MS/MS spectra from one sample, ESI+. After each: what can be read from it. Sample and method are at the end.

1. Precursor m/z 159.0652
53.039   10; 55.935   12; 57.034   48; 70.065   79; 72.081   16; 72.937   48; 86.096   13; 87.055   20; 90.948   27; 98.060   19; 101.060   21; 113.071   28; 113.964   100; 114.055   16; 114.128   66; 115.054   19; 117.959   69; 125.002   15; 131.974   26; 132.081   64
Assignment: Likely inorganic or metal-containing ion. A better scan would help confirm this. Observed at 30 s.

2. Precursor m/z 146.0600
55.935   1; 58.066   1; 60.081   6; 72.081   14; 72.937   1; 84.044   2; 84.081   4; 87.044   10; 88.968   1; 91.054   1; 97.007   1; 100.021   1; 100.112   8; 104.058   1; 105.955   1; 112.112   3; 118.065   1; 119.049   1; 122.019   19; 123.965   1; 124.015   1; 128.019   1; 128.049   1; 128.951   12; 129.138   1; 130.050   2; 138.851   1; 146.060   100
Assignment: Best ion formula, uncertain: C9H8NO+. Possibly formed in the source. Observed at 30 s.

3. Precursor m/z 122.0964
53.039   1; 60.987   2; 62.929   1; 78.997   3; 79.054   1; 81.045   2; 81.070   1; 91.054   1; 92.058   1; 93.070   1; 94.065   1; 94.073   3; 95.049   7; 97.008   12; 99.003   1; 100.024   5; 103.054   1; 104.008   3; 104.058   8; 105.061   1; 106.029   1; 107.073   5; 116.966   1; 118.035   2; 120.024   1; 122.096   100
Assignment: Best ion formula, uncertain: C8H12N+. Observed at 29 s.

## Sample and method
Organism: Rattus
MS platform: Q Exactive
Preparation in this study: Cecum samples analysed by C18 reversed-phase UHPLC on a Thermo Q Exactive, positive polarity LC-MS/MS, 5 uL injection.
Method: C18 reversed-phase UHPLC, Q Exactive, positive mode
Material: cecum
Data set: SEED - Rat Cecum
Accession: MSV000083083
